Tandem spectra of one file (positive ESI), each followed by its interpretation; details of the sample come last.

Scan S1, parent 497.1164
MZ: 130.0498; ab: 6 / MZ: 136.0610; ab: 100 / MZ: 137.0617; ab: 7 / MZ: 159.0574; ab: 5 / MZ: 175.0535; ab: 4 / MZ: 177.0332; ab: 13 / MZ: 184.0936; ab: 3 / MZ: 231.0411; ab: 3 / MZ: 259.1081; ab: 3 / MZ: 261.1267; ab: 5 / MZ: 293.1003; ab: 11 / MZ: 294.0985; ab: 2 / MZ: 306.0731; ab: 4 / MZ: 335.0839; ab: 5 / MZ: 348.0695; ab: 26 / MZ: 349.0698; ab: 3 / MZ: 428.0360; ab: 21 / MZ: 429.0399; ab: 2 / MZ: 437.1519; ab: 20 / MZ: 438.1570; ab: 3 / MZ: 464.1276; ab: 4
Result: Ion formula probably C18H22N6O9P+. A better scan would help confirm this. (p = 0.74). RT 2.5 min.
Peak formulas, by exact mass: 130.0498: C5H8NO3+
Ranked candidates for C18H21N6O9P [M+H]+: 2-Amino-3-hydroxy-4-methylbenzoyl-AMP, Cc1ccc(C(=O)OP(=O)(O)OCC2OC(n3cnc4c(N)ncnc43)C(O)C2O)c(N)c1O, p=0.28; Cc1ncc(COP(=O)(O)OC2C(CO)OC(n3cnc4c(N)ncnc43)C2O)c(C=O)c1O, p=0.04; not listed, p=0.68

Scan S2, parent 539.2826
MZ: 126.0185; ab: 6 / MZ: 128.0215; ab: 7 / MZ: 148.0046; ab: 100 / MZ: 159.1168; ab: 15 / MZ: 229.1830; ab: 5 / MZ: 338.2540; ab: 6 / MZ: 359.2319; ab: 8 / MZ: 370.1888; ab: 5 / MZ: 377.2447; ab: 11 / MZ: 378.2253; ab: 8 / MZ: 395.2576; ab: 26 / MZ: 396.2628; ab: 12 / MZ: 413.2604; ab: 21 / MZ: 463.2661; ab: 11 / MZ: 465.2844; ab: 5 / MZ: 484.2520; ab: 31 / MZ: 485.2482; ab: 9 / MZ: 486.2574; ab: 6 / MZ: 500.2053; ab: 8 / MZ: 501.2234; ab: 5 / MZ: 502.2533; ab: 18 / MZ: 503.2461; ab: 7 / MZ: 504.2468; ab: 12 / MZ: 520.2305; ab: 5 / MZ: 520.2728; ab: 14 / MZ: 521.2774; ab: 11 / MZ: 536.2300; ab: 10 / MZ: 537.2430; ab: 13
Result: Small ions: 159.1168 C12H15+, 126.0185 C5H4NO3+. RT 4.7 min.

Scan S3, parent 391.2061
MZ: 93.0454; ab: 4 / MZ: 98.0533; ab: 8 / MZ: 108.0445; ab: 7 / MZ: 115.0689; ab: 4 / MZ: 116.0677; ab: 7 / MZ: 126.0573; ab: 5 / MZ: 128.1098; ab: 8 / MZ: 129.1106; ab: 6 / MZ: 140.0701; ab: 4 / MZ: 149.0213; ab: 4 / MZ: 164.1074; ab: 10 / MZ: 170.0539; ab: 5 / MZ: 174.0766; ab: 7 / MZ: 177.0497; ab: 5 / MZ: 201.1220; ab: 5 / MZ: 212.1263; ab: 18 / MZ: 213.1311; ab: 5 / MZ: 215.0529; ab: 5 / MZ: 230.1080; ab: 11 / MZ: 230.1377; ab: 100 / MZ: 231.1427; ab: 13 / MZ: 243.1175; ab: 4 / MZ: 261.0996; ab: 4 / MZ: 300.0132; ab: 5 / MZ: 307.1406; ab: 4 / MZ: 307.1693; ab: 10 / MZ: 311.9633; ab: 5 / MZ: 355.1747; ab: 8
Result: Likely formula C17H30N2O8 ([M+H]+, ion C17H31N2O8+). A better scan would help confirm this. (p = 0.76). RT 2.6 min.
Peak formulas, by exact mass: 243.1175: C7H19N2O7+; 230.1377: C11H20NO4+; 201.1220: C9H17N2O3+; 177.0497: C5H9N2O5+; 164.1074: C10H14NO+; 140.0701: C7H10NO2+; 108.0445: C6H6NO+; 93.0454: C5H5N2+
Ranked candidates for C17H30N2O8 [M+H]+: CC(C)CC(NCC(=O)C(O)C(O)C(O)CO)C(=O)N1CCCC1C(=O)O (in silico), p=0.13; not listed, p=0.87

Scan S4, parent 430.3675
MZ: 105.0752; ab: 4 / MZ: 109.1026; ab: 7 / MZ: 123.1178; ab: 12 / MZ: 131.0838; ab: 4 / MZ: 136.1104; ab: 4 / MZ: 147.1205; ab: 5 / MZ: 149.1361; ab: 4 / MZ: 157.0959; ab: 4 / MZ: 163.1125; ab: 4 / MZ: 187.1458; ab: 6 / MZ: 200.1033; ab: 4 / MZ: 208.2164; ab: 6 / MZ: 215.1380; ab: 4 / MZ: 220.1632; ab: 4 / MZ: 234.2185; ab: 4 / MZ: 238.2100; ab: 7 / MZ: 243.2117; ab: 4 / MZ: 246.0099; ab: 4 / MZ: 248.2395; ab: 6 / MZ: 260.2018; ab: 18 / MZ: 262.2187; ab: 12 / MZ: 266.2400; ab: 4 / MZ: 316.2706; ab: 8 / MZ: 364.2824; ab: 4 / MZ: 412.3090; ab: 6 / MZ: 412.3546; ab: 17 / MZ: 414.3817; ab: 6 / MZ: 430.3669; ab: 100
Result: Ion formula probably C28H48NO2+. RT 4.8 min.

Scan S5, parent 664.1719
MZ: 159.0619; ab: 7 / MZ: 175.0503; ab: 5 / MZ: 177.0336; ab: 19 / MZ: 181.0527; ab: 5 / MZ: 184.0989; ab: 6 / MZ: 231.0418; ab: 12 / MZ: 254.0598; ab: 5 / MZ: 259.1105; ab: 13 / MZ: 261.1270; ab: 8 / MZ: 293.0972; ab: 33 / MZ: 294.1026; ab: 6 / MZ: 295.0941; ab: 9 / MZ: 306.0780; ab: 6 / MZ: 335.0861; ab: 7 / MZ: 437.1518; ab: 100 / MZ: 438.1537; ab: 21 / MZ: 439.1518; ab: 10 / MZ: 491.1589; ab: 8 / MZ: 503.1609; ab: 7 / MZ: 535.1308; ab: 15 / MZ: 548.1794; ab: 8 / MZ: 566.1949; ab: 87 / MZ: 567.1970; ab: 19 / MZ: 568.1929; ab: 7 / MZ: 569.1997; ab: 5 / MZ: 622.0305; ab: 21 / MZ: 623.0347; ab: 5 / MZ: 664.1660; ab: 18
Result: Neutral losses: H3PO4 to 566.1949, C5H7NO3 to 535.1308. RT 2.4 min.

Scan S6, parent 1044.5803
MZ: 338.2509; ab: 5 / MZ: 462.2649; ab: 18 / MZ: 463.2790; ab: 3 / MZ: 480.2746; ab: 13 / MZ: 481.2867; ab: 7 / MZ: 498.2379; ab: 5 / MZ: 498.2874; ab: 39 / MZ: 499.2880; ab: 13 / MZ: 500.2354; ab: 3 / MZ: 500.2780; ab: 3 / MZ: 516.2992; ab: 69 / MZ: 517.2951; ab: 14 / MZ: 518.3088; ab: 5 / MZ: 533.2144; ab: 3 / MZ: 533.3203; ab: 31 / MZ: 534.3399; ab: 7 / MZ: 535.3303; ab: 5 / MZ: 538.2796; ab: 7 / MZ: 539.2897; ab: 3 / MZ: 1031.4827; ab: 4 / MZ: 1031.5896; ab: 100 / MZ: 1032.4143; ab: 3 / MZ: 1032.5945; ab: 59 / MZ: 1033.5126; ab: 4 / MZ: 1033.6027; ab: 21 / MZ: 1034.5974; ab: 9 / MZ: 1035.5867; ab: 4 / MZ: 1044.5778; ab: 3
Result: Ion formula probably C52H90N3O14S2+. This ion alone may not settle the call. RT 4.5 min.

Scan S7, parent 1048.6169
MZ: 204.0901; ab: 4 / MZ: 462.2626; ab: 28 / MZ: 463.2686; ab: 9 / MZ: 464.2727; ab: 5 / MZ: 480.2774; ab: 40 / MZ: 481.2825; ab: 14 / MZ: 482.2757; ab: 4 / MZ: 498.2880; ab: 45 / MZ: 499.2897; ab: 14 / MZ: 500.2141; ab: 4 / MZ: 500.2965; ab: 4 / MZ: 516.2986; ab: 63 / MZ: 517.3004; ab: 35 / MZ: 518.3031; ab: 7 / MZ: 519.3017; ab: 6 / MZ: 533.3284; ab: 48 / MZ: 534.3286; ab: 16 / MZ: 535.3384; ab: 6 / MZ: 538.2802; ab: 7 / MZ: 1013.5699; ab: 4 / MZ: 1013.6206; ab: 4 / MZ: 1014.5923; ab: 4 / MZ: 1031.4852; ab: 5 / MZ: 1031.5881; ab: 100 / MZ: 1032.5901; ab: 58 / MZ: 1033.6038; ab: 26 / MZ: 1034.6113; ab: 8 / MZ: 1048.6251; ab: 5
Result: Ion formula probably C52H94N3O14S2+. This ion alone may not settle the call. (p = 0.81). RT 4.7 min.
Peak formulas, by exact mass: 1048.6251: C52H94N3O14S2+ (precursor); 1031.5881: C52H91N2O14S2+ (loss of NH3)

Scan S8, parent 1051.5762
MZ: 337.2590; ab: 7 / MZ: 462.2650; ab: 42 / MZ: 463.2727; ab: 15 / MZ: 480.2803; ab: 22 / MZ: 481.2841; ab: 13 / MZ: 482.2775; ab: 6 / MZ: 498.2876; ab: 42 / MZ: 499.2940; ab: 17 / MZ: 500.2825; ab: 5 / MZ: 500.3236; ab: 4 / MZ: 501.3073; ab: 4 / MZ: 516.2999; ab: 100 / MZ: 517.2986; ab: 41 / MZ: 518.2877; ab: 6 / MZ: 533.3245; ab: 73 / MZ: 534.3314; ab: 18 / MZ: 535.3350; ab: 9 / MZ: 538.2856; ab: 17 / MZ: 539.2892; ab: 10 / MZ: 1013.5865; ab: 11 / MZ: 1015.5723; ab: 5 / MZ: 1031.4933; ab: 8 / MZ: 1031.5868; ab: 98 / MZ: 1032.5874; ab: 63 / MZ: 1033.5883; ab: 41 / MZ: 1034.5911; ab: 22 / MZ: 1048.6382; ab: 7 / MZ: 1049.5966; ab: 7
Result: Ion formula probably C54H89N2O14P2+. The call may need more than this one scan. Some main peaks are unassigned, so the spectrum may be mixed. RT 4.7 min.

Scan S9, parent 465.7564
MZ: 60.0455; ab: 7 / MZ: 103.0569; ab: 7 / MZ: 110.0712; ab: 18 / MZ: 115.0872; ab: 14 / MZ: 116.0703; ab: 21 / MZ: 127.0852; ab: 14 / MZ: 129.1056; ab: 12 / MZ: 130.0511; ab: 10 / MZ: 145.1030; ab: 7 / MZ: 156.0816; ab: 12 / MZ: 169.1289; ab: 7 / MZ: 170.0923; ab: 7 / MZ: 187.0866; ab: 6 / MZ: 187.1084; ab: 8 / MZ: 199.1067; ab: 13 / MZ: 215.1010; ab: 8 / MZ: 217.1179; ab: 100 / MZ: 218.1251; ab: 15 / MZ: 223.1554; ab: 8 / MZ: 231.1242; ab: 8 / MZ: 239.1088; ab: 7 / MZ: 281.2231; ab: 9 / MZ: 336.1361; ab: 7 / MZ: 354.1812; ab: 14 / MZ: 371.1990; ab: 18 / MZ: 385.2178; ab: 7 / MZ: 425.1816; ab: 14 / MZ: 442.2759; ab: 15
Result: Small ions: 116.0703 C5H10NO2+, 110.0712 C5H8N3+. RT 3.9 min.

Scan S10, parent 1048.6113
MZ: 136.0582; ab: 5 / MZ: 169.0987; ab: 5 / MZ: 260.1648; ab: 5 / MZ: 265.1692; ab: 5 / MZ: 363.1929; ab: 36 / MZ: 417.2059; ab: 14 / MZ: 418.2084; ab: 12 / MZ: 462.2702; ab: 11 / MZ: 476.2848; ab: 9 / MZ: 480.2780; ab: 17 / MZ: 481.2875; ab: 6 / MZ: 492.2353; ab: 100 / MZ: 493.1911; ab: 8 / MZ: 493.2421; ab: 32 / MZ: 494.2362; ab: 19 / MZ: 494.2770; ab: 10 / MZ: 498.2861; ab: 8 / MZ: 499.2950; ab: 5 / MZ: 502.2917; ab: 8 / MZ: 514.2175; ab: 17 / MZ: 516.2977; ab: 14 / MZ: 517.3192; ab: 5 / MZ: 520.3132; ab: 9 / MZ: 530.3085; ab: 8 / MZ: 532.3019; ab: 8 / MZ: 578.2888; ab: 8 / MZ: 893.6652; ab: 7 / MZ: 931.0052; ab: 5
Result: Tentatively Taurocholic acid, CC(CCC(=O)NCCS(=O)(=O)O)C1CCC2C3C(O)CC4CC(O)CCC4(C)C3CC(O)C12C or a related isomer (C26H45NO7S, [2M+NH4]+). This ion alone may not settle the call. (p = 0.67). RT 4.9 min.
Peak formulas, by exact mass: 499.2950: C32H39N2O3+; 363.1929: C16H31N2O5S+; 265.1692: C18H21N2+; 260.1648: C16H22NO2+

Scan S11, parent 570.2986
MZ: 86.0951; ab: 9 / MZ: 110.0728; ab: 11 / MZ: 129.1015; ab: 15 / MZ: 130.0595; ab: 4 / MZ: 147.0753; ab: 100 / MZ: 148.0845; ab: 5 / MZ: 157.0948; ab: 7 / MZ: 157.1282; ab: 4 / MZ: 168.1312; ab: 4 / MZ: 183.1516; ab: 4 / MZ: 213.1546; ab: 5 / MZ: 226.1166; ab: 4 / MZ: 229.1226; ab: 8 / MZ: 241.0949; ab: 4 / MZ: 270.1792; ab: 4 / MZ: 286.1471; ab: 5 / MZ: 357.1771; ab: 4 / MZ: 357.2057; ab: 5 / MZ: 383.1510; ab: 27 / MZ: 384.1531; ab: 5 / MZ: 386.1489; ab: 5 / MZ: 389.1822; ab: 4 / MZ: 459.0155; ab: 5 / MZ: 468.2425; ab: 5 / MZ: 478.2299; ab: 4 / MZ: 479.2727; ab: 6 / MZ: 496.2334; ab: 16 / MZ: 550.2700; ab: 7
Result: Ion formula probably C31H44N3O5S+. (p = 0.56). RT 4.0 min.
Peak formulas, by exact mass: 479.2727: C29H39N2O2S+ (loss of C2H5NO3); 383.1510: C17H25N3O5S+•; 357.2057: C22H29O4+; 286.1471: C14H24NO3S+; 229.1226: C15H17O2+; 147.0753: C5H11N2O3+; 129.1015: C6H13N2O+

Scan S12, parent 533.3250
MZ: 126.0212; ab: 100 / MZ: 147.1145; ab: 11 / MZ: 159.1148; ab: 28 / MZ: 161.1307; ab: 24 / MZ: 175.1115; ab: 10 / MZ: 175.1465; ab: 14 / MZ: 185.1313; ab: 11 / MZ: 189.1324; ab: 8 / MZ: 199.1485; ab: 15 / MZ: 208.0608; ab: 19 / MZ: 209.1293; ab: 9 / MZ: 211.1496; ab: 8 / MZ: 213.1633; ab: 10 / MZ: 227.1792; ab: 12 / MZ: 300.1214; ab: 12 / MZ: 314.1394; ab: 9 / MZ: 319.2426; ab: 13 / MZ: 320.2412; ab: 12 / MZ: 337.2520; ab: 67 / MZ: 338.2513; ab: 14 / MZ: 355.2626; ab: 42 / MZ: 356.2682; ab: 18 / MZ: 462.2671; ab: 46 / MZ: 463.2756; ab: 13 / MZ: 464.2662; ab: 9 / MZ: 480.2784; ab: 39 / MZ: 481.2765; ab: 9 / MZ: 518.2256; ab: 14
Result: Likely formula C26H45NO7S ([M+NH4]+, ion C26H49N2O7S+). Class: Steroids and steroid derivatives. (p = 0.95). RT 4.1 min.
Peak formulas, by exact mass: 480.2784: C26H42NO5S+ (loss of 2 H2O + NH3); 464.2662: C22H42NO7S+ (loss of C4H7N); 463.2756: C26H41NO4S+•; 462.2671: C26H40NO4S+ (loss of H9NO3); 355.2626: C24H35O2+; 338.2513: C20H36NOS+; 320.2412: C16H34NO5+; 227.1792: C17H23+; 213.1633: C16H21+; 208.0608: C10H10NO4+; 199.1485: C15H19+; 185.1313: C14H17+; 175.1115: C12H15O+; 126.0212: C2H8NO3S+
Ranked candidates for C26H45NO7S [M+NH4]+: taurohyocholic acid, CC(CCC(=O)NCCS(=O)(=O)O)C1CCC2C3C(O)C(O)C4CC(O)CCC4(C)C3CCC12C, p=0.27; CC(CCC(=O)NCCS(=O)(=O)O)C1CCC2C3(O)CCC4CC(O)CCC4(C)C3CC(O)C12C, p=0.05; CC(CCC(=O)NCCS(=O)(=O)O)C1CCC2(O)C3C(O)CC4CC(O)CCC4(C)C3CCC12C, p=0.04; not listed, p=0.64

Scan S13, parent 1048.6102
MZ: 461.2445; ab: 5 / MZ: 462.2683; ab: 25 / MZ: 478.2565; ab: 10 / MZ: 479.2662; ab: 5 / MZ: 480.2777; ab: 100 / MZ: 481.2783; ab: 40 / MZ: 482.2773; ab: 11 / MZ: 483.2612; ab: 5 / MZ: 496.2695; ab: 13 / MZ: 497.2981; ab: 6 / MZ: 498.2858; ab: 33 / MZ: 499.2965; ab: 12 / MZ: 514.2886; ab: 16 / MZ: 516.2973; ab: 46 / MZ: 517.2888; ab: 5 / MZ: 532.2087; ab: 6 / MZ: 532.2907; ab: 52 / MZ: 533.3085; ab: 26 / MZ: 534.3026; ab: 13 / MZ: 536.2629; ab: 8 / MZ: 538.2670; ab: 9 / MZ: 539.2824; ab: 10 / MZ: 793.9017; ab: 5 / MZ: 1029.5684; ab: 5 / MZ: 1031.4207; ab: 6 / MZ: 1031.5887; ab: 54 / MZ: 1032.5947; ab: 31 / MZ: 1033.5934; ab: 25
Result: Tentatively Taurocholic acid, CC(CCC(=O)NCCS(=O)(=O)O)C1CCC2C3C(O)CC4CC(O)CCC4(C)C3CC(O)C12C or a related isomer (C26H45NO7S, [2M+NH4]+). This ion alone may not settle the call. (p = 0.61). RT 4.3 min.
Peak formulas, by exact mass: 1033.5934: C51H91N3O14S2+•; 1032.5947: C52H92N2O14S2+•; 1031.5887: C52H91N2O14S2+ (loss of NH3); 516.2973: C26H46NO7S+

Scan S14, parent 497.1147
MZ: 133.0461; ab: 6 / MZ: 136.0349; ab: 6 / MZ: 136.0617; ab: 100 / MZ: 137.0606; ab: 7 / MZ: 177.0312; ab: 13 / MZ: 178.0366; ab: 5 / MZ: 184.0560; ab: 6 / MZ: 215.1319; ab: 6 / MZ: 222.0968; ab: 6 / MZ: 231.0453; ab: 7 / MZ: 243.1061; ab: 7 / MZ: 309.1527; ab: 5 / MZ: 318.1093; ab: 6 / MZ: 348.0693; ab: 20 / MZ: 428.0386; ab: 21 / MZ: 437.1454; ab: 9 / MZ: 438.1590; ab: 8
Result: Ion formula probably C18H22N6O9P+. A better scan would help confirm this. (p = 0.73). RT 2.5 min.
Peak formulas, by exact mass: 222.0968: C8H16NO6+; 184.0560: C3H10N3O6+; 136.0617: C5H6N5+
Ranked candidates for C18H21N6O9P [M+H]+: 2-Amino-3-hydroxy-4-methylbenzoyl-AMP, Cc1ccc(C(=O)OP(=O)(O)OCC2OC(n3cnc4c(N)ncnc43)C(O)C2O)c(N)c1O, p=0.28; Cc1ncc(COP(=O)(O)OC2C(CO)OC(n3cnc4c(N)ncnc43)C2O)c(C=O)c1O, p=0.04; not listed, p=0.68

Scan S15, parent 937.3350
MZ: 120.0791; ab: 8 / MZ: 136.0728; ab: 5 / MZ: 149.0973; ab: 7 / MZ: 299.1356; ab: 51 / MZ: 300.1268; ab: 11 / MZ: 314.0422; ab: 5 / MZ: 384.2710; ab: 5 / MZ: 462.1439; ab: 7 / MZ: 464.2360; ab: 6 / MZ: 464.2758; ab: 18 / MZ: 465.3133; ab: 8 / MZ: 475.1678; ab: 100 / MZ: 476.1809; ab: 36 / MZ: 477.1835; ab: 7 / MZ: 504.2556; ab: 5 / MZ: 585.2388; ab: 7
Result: Ion formula probably C45H53N4O18+. (p = 0.71). RT 5.1 min.
Peak formulas, by exact mass: 476.1809: C26H26N3O6+; 475.1678: C35H23O2+; 465.3133: C34H41O+; 299.1356: C14H21NO6+•
Ranked candidates for C45H52N4O18 [M+H]+: Bilirubin diglucuronide, C=CC1=C(C)C(=Cc2[nH]c(Cc3[nH]c(C=C4NC(=O)C(C)=C4C=C)c(C)c3CCC(=O)OC3OC(C(=O)O)C(O)C(O)C3O)c(CCC(=O)OC3OC(C(=O)O)C(O)C(O)C3O)c2C)NC1=O, p=0.21; not listed, p=0.79

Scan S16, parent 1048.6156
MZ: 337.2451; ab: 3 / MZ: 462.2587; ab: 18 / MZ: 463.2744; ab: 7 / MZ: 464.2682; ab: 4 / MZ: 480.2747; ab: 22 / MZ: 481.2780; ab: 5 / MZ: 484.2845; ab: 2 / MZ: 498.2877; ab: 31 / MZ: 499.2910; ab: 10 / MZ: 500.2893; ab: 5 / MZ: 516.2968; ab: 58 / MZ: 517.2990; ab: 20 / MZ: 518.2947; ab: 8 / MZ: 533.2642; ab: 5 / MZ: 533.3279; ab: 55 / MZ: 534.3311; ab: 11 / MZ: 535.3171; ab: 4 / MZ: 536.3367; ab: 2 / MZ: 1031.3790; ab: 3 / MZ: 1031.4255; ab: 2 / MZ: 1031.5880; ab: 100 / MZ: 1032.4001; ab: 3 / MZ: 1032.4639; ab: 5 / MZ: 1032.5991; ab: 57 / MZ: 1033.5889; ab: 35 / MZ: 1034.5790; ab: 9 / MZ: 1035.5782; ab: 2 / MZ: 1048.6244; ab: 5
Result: Ion formula probably C52H94N3O14S2+. This ion alone may not settle the call. (p = 0.81). RT 4.7 min.
Peak formulas, by exact mass: 1048.6244: C52H94N3O14S2+ (precursor); 1033.5889: C51H91N3O14S2+•; 1032.5991: C52H92N2O14S2+•; 1031.5880: C52H91N2O14S2+ (loss of NH3); 463.2744: C32H35N2O+

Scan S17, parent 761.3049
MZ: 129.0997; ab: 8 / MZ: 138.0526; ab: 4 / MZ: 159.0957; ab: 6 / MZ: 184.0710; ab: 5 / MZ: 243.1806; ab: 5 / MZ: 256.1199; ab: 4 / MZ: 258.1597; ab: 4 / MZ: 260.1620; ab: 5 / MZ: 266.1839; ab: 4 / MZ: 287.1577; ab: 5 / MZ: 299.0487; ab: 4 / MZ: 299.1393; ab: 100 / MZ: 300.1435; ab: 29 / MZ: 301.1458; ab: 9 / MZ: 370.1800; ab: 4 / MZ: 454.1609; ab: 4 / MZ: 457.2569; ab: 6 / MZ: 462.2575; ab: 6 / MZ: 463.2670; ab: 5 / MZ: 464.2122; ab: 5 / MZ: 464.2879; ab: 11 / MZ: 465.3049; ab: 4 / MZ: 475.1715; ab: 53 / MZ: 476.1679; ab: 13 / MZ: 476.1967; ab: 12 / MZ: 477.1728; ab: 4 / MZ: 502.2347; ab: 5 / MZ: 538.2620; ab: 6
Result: Ion formula probably C39H45N4O12+. (p = 0.69). RT 5.0 min.
Peak formulas, by exact mass: 476.1967: C30H26N3O3+; 476.1679: C27H26NO7+; 475.1715: C23H27N2O9+; 464.2879: C28H38N3O3+; 464.2122: C20H34NO11+; 462.2575: C24H36N3O6+; 299.1393: C17H19N2O3+; 258.1597: C15H20N3O+; 243.1806: C11H23N4O2+; 184.0710: C7H10N3O3+
Ranked candidates for C39H44N4O12 [M+H]+: Bilirubin glucuronide, C=CC1=C(C)C(=Cc2[nH]c(Cc3[nH]c(C=C4NC(=O)C(C)=C4C=C)c(C)c3CCC(=O)O)c(CCC(=O)OC3OC(C(=O)O)C(O)C(O)C3O)c2C)NC1=O, p=0.30; mono(glucosyluronic acid)bilirubin, C=CC1=C(C)C(=Cc2[nH]c(Cc3[nH]c(C=C4NC(=O)C(C)=C4C=C)c(C)c3CCC(=O)OC3OC(C(=O)O)C(O)C(O)C3O)c(CCC(=O)O)c2C)NC1=O, p=0.12; C=CC1=C(C)C(=Cc2[nH]c(Cc3[nH]c(C=C4NC(=O)C(C)=C4C=C)c(C)c3CCC(=O)O)c(CCC(=O)OC3C(O)OC(C(=O)O)C(O)C3O)c2C)NC1=O, p=0.08; not listed, p=0.50

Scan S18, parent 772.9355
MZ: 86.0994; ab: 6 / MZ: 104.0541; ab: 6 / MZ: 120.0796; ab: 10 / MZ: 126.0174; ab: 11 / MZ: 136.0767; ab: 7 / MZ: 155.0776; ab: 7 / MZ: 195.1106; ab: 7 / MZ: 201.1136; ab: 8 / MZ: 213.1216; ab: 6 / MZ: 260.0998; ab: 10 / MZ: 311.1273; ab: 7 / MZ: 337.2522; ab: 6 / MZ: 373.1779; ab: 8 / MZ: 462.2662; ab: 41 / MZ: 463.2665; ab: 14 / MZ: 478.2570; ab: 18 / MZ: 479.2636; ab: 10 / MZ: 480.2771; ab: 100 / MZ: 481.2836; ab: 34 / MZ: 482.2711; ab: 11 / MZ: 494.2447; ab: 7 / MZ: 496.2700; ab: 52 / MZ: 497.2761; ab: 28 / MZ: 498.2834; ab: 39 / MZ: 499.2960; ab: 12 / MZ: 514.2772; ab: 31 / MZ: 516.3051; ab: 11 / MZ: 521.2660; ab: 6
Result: Not annotated. RT 4.4 min.

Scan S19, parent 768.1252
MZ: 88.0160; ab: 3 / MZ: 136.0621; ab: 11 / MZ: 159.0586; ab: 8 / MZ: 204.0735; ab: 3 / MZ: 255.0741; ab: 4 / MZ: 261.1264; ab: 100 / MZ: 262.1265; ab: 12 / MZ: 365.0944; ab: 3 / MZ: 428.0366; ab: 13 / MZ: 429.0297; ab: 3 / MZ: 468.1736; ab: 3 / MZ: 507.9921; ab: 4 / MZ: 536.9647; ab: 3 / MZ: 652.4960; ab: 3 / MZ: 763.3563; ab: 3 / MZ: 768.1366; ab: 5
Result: [M+H]+ of C21H36N7O16P3S, probably Coenzyme a, CC(C)(COP(=O)(O)OP(=O)(O)OCC1OC(n2cnc3c(N)ncnc32)C(O)C1OP(=O)(O)O)C(O)C(=O)NCCC(=O)NCCS. (p = 0.89). RT 2.7 min.
Peak formulas, by exact mass: 159.0586: C6H11N2OS+
Ranked candidates for C21H36N7O16P3S [M+H]+: Coenzyme a, CC(C)(COP(=O)(O)OP(=O)(O)OCC1OC(n2cnc3c(N)ncnc32)C(O)C1OP(=O)(O)O)C(O)C(=O)NCCC(=O)NCCS, p=0.89; not listed, p=0.11

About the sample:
Organism: Mus musculus
Instrument: maXis
Study design: Mouse liver extracts from antibiotic-treated mice that were gavaged with bile acids (glycocholic, taurocholic and amino acid-conjugated cholic acids). The study looks at bile acid conjugates in the liver.
Material: liver
Treatment: antibiotics and bile acid gavage
Study: Antibiotic Mice Liver data
